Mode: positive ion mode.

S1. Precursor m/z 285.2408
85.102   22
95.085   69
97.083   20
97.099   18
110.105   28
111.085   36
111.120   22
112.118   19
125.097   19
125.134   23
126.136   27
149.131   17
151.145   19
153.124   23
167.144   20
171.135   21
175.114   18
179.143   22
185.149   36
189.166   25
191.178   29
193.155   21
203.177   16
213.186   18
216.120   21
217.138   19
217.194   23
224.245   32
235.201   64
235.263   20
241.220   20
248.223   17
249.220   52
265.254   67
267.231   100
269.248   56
Precursor loses H2O to 267.231, 2 H2O to 249.220. Small ions: 85.102 C6H13+. Eluted at 6.4 min.

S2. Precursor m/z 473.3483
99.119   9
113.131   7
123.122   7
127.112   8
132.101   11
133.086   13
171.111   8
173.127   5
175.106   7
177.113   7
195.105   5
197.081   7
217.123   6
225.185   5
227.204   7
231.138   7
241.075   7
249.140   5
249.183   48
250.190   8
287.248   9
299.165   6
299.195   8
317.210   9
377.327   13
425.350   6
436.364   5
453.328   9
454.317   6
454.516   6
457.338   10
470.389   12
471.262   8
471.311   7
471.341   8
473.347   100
Tentative composition C26H49O7+. This scan alone may not settle the call. Eluted at 6.5 min.

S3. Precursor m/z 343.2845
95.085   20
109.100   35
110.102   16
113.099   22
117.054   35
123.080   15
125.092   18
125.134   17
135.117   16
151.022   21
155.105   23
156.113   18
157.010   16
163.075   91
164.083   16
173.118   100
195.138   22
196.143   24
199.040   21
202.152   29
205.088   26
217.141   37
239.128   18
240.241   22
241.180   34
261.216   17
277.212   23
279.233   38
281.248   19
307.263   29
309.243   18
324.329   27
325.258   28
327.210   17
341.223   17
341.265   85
Tentative composition C20H39O4+. Eluted at 6.5 min.

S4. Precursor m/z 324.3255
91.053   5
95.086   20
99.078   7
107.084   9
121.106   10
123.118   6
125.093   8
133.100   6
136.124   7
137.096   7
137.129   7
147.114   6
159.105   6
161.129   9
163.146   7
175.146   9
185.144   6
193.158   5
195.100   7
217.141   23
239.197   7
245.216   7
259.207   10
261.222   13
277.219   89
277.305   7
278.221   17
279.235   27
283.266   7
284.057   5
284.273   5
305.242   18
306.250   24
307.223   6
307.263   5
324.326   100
Tentative composition C21H42NO+. This scan alone may not settle the call. Much of the strong signal is not assigned to this ion. Eluted at 6.4 min.

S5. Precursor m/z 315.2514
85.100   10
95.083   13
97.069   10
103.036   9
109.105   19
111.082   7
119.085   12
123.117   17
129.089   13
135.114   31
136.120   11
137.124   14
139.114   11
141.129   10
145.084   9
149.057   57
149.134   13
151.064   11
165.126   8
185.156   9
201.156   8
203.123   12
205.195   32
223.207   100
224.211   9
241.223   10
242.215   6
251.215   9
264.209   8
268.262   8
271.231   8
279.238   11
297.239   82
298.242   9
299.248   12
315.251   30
Probably MG 15:1, C18H34O4, as [M+H]+. Eluted at 6.4 min.

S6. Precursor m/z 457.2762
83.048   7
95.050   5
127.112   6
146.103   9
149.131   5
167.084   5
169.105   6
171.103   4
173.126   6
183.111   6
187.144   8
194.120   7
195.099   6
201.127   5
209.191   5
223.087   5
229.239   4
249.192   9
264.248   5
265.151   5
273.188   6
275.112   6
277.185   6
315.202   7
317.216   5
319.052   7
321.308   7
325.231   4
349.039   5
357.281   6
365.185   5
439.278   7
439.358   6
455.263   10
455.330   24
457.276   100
Tentative composition C22H42NaO8+. This scan alone may not settle the call. Eluted at 6.4 min.

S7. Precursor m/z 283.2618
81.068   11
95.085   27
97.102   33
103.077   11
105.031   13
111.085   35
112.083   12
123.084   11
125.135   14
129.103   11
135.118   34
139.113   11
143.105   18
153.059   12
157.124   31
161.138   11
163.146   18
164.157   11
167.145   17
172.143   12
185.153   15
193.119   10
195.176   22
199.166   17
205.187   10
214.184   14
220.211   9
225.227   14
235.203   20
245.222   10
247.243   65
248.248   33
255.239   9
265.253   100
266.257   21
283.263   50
Precursor loses H2O to 265.253. Small ions: 139.113 C9H15O+. Eluted at 6.4 min.

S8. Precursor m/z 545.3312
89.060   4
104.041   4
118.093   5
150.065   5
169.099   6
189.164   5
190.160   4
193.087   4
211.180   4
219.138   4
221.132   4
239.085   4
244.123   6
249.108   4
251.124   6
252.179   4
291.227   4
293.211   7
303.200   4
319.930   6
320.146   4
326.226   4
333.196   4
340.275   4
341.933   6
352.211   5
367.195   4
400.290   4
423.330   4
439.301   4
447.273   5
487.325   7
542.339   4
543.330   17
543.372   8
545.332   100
Tentative composition C26H50NaO10+. This scan alone may not settle the call. Eluted at 6.4 min.

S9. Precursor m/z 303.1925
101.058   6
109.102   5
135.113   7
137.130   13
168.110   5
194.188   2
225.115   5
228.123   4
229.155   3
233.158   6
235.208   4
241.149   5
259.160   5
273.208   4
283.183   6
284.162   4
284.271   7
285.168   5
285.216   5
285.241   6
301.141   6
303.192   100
Tentative composition C17H28NaO3+. Another ion of the same compound would help confirm this. Eluted at 6.4 min.

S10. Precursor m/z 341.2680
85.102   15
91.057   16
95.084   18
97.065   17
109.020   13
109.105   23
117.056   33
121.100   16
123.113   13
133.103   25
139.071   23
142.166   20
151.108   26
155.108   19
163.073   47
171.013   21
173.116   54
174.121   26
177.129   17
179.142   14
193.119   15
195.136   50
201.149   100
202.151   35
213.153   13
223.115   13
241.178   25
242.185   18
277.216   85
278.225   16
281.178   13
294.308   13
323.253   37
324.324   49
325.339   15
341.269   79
Tentative composition C20H37O4+. Eluted at 6.5 min.

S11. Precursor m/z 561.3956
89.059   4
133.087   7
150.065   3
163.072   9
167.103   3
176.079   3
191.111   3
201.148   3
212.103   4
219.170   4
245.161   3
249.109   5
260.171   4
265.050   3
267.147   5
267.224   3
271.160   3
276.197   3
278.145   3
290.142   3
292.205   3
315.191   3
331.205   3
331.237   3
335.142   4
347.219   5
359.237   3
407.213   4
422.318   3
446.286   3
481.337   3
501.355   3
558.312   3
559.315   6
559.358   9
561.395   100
Tentative composition C28H58NaO9+. Another ion of the same compound would help confirm this. Eluted at 6.4 min.

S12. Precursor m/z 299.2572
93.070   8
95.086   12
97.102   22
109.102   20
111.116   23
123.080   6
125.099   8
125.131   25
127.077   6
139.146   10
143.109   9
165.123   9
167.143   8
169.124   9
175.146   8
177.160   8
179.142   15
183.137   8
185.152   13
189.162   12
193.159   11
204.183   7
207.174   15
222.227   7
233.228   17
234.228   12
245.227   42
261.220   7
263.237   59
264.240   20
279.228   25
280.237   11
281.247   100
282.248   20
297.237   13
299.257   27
The ion is C18H35O3+. This scan alone may not settle the call. Confidence 0.98. Eluted at 6.5 min.
Annotated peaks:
93.070 C7H9+
95.086 C7H11+
97.102 C7H13+
109.102 C8H13+
111.116 C8H15+
123.080 C8H11O+
167.143 C11H19O+
183.137 C11H19O2+
233.228 C17H29+
245.227 C18H29+
263.237 C18H31O+
281.247 C18H33O2+
299.257 C18H35O3+ precursor

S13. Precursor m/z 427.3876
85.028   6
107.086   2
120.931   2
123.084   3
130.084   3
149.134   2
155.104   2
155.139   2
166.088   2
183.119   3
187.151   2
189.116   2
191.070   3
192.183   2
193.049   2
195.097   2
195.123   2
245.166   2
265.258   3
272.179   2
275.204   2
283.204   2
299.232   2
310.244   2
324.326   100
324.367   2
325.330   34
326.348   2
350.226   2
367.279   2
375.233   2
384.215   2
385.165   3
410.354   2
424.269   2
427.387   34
Tentatively carboxymethyl-dimethyl-[3-(octadecanoylamino)propyl]azanium, CCCCCCCCCCCCCCCCCC(=O)NCCC[N+](C)(C)CC(=O)[O-] or a related isomer (C25H50N2O3, [M+H]+). This scan alone may not settle the call. Confidence 0.55. Eluted at 6.5 min.
Annotated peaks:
85.028 C4H5O2+
324.326 C21H42NO+
427.387 C25H51N2O3+ precursor
Possible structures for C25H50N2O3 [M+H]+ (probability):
0.55 carboxymethyl-dimethyl-[3-(octadecanoylamino)propyl]azanium, CCCCCCCCCCCCCCCCCC(=O)NCCC[N+](C)(C)CC(=O)[O-]
0.04 CC(C)CCCCCCCCCCCCCCC(=O)NCCC[N+](C)(C)CC(=O)[O-]
0.41 something else

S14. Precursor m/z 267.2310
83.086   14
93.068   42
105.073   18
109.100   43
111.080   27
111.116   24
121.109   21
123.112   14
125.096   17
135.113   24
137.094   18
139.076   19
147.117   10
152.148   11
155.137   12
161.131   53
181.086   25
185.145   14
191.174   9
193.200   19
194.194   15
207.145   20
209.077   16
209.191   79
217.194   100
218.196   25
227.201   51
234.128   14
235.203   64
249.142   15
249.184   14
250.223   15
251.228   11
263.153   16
Probably FA 16:2 methyl ester, C17H30O2, as [M+H]+. Eluted at 6.5 min.

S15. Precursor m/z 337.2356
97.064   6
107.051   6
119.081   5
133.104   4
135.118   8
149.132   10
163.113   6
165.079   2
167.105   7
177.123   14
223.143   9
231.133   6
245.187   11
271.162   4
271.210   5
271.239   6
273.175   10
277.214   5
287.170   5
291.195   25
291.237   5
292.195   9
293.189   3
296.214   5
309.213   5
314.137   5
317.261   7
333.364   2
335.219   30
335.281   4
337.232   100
The ion is C18H34NaO4+. Another ion of the same compound would help confirm this. Eluted at 6.4 min.

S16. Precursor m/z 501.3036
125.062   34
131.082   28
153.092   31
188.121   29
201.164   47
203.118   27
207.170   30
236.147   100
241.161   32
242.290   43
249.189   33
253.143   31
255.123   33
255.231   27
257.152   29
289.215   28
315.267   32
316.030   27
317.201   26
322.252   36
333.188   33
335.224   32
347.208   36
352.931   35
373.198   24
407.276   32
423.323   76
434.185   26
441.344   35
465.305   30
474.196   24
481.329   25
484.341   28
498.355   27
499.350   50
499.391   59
The ion is C24H46NaO9+. This scan alone may not settle the call. Much of the strong signal is not assigned to this ion. Eluted at 6.4 min.

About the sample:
Species: Homo sapiens
Acquired on: maXis
Preparation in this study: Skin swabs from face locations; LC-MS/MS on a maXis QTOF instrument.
Treatment: Colgate facial cleanser
Time: day 1, 8 hours after first use
Material: facial skin swab
Title: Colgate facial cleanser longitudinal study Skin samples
Tags: Facial cleanser, skin, temporal
